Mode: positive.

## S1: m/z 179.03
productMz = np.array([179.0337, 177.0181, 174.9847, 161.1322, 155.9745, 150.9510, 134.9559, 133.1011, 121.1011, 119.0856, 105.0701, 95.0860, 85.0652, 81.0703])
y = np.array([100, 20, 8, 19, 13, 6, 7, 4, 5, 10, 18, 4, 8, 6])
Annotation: No annotation. Eluted at 4.4 min.

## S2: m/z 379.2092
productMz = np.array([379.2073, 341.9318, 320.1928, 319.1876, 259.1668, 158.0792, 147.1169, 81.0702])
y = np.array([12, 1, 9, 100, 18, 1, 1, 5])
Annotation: No annotation. Eluted at 4.4 min.

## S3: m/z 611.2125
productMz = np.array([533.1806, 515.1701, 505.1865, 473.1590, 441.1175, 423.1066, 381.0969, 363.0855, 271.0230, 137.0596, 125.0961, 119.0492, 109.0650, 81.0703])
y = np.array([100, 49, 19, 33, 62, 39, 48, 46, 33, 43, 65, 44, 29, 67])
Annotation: Fragments with one fitting formula: 125.0961 C8H13O+, 109.0650 C7H9O+, 81.0703 C6H9+. Eluted at 4.5 min.

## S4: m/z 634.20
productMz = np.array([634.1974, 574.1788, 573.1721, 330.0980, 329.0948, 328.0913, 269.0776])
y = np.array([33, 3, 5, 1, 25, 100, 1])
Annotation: Unassigned. Eluted at 4.5 min.

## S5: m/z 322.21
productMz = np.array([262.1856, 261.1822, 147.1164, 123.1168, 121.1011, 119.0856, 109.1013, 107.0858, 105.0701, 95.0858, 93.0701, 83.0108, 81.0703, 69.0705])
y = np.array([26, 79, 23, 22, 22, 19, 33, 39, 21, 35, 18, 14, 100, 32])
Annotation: Fragments with one fitting formula: 123.1168 C9H15+, 121.1011 C9H13+, 119.0856 C9H11+, 109.1013 C8H13+, 107.0858 C8H11+, 105.0701 C8H9+, 95.0858 C7H11+, 93.0701 C7H9+, 81.0703 C6H9+, 69.0705 C5H9+. Eluted at 4.5 min.

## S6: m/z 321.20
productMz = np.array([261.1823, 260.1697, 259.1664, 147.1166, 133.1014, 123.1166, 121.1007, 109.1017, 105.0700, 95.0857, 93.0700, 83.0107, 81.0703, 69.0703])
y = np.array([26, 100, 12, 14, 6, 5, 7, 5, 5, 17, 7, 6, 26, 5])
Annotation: Fragments with one fitting formula: 147.1166 C11H15+, 133.1014 C10H13+, 109.1017 C8H13+, 105.0700 C8H9+, 95.0857 C7H11+, 93.0700 C7H9+, 81.0703 C6H9+, 69.0703 C5H9+. Eluted at 4.5 min.

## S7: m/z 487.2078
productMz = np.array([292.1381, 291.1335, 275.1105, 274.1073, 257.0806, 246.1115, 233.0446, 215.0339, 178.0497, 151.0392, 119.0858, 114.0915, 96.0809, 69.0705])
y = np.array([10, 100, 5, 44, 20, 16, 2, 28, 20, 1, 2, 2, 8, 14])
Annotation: Fragments with one fitting formula: 96.0809 C6H10N+, 69.0705 C5H9+. Eluted at 4.6 min.

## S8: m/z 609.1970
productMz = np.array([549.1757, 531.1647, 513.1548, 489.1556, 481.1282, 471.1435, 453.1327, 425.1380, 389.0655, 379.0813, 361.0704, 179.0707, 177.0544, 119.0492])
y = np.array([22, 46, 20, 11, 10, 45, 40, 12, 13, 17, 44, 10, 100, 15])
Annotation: Unknown. Eluted at 4.8 min.

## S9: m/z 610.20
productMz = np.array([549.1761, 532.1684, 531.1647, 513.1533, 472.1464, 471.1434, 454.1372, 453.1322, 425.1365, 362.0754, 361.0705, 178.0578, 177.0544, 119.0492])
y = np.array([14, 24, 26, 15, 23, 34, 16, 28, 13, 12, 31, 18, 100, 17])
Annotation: Ion C32H33O12+, likely [M+H]+ of C32H32O12; structure open. What was isolated is the M+1 isotope of that ion. Estimated probability 0.87. Eluted at 4.8 min.

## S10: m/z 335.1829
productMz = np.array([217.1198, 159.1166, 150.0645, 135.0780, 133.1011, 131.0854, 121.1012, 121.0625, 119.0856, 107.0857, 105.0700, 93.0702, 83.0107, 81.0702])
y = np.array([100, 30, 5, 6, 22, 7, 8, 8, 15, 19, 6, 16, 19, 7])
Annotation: Fragments with one fitting formula: 159.1166 C12H15+, 133.1011 C10H13+, 131.0854 C10H11+, 121.1012 C9H13+, 119.0856 C9H11+, 107.0857 C8H11+, 105.0700 C8H9+, 93.0702 C7H9+, 81.0702 C6H9+. Eluted at 4.8 min.

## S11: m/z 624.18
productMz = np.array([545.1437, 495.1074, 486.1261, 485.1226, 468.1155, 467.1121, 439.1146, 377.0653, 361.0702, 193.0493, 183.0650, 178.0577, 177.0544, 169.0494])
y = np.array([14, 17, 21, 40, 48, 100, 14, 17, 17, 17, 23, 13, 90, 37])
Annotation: Ion C32H31O13+, likely [M+H]+ of C32H30O13; structure open. What was isolated is the M+1 isotope of that ion. Estimated probability 0.91. Eluted at 4.8 min.

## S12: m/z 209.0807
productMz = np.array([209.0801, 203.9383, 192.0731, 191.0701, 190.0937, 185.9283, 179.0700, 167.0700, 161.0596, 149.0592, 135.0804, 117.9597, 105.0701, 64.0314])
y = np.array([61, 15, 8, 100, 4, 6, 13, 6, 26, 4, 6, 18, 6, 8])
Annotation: Fragments with one fitting formula: 135.0804 C9H11O+, 105.0701 C8H9+. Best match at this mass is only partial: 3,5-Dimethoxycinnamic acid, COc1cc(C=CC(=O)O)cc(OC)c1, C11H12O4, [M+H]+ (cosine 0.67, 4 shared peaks). Eluted at 4.8 min.

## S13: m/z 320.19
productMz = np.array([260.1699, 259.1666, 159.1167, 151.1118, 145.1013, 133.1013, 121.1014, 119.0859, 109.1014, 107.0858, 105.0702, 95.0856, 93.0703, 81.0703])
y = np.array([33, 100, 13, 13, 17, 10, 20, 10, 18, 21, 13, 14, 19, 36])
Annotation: Best ion formula, uncertain: C17H28NaO4+. What was isolated is the M+1 isotope of that ion. Estimated probability 0.68. Eluted at 4.9 min.

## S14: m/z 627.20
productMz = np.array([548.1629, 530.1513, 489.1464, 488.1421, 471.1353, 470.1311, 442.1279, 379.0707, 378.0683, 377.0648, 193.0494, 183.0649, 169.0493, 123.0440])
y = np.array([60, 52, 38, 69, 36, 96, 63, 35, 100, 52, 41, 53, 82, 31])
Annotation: Fragments with one fitting formula: 123.0440 C7H7O2+. Eluted at 4.9 min.

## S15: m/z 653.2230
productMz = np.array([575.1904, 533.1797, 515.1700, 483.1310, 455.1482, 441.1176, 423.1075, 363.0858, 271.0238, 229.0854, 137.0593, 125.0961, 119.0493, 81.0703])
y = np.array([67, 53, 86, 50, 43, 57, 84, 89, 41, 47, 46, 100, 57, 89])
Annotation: Fragments with one fitting formula: 125.0961 C8H13O+, 81.0703 C6H9+. Eluted at 5.2 min.

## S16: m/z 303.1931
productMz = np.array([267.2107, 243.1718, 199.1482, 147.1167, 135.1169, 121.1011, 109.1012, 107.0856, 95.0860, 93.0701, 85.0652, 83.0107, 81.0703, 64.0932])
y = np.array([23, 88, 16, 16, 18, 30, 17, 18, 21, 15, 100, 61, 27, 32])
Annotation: Fragments with one fitting formula: 147.1167 C11H15+, 135.1169 C10H15+, 121.1011 C9H13+, 109.1012 C8H13+, 107.0856 C8H11+, 95.0860 C7H11+, 93.0701 C7H9+, 85.0652 C5H9O+, 81.0703 C6H9+. Eluted at 5.2 min.

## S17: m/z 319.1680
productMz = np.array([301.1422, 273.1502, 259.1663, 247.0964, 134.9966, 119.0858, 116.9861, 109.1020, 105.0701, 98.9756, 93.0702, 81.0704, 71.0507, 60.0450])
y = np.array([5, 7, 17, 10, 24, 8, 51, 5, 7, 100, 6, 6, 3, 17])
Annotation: Fragments with one fitting formula: 119.0858 C9H11+, 105.0701 C8H9+, 93.0702 C7H9+, 81.0704 C6H9+. Eluted at 5.2 min.

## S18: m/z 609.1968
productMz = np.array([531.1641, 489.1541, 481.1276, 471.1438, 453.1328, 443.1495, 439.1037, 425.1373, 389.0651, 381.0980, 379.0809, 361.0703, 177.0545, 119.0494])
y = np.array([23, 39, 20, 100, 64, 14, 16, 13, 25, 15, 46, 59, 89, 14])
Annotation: Not annotated. Eluted at 5.3 min.

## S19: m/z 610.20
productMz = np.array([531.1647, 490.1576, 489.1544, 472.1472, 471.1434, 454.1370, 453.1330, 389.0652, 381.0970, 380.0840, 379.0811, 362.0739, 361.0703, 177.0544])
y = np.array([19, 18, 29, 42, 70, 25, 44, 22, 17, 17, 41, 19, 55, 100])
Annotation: Ion C32H33O12+, likely [M+H]+ of C32H32O12; structure open. What was isolated is the M+1 isotope of that ion. Estimated probability 0.87. Eluted at 5.3 min.

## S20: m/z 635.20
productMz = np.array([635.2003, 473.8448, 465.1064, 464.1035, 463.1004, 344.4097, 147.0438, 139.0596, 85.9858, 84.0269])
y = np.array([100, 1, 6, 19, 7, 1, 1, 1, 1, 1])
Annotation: No annotation. Eluted at 5.3 min.

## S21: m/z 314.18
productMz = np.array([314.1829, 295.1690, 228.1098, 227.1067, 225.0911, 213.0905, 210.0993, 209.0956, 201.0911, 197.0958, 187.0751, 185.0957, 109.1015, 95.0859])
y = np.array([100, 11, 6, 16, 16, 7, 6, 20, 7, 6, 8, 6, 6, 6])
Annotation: Fragments with one fitting formula: 109.1015 C8H13+, 95.0859 C7H11+. Eluted at 5.3 min.

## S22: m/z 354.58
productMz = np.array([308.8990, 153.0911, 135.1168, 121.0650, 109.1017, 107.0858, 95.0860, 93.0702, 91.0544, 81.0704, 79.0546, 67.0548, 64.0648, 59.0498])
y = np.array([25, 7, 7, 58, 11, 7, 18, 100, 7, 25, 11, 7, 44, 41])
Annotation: Fragments with one fitting formula: 135.1168 C10H15+, 121.0650 C8H9O+, 109.1017 C8H13+, 107.0858 C8H11+, 95.0860 C7H11+, 93.0702 C7H9+, 91.0544 C7H7+, 81.0704 C6H9+, 79.0546 C6H7+, 67.0548 C5H7+. Eluted at 5.3 min.

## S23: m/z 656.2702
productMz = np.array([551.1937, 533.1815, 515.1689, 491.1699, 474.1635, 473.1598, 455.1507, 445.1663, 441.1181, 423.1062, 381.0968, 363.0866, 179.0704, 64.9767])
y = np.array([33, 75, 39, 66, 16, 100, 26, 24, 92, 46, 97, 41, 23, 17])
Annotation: No confident match or formula. Eluted at 5.4 min.

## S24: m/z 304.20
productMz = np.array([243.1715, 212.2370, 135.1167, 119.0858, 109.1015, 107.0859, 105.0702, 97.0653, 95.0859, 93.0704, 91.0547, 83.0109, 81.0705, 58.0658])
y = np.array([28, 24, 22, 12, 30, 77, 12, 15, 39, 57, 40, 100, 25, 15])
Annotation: Fragments with one fitting formula: 135.1167 C10H15+, 119.0858 C9H11+, 109.1015 C8H13+, 107.0859 C8H11+, 105.0702 C8H9+, 97.0653 C6H9O+, 95.0859 C7H11+, 93.0704 C7H9+, 91.0547 C7H7+, 81.0705 C6H9+. Commonly read as 91.0547 (benzyl or tropylium), though other structures fit. Eluted at 5.4 min.

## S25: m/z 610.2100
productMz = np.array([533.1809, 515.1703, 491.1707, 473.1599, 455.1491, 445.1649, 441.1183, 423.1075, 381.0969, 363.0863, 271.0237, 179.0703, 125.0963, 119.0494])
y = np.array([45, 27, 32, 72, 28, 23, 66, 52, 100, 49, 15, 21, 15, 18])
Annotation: Fragments with one fitting formula: 125.0963 C8H13O+. Eluted at 5.4 min.

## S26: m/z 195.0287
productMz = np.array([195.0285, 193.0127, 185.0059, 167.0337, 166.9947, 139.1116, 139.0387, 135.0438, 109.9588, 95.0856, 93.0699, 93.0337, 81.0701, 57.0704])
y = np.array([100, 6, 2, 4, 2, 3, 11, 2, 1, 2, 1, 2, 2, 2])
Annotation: Fragments with one fitting formula: 139.0387 C7H7O3+, 93.0337 C6H5O+. Eluted at 5.4 min.

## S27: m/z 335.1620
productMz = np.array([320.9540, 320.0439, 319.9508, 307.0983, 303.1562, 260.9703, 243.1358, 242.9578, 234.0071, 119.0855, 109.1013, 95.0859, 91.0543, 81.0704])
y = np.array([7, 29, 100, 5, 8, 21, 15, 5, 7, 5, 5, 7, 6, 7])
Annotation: Fragments with one fitting formula: 109.1013 C8H13+, 95.0859 C7H11+, 91.0543 C7H7+, 81.0704 C6H9+. Eluted at 5.5 min.

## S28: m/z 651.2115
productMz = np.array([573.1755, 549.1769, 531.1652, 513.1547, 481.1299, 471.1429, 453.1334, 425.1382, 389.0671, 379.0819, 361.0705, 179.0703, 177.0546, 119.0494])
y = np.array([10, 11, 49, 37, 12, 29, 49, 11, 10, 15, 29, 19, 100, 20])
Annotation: Not annotated. Eluted at 5.5 min.

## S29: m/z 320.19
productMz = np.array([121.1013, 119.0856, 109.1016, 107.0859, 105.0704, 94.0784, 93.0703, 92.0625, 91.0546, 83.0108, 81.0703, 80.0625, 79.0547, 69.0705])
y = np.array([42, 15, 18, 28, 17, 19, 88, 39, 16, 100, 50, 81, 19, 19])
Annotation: Fragments with one fitting formula: 121.1013 C9H13+, 119.0856 C9H11+, 109.1016 C8H13+, 107.0859 C8H11+, 105.0704 C8H9+, 93.0703 C7H9+, 91.0546 C7H7+, 81.0703 C6H9+, 79.0547 C6H7+. Commonly read as 91.0546 (benzyl or tropylium), though other structures fit. Eluted at 5.5 min.

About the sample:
Organism or sample type: Euphorbiaceae
Instrument: Q-Exactive Plus
Study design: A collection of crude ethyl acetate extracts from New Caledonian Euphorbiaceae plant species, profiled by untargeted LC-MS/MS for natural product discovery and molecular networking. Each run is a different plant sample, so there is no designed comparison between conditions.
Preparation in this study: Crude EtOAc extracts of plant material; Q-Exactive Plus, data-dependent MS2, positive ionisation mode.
This injection: method: Q-Exactive Plus, ddMS2, positive mode; setting: New Caledonia; material: plant crude extract; extract: ethyl acetate
Study: New Caledonian Euphorbiaceae part1
MassIVE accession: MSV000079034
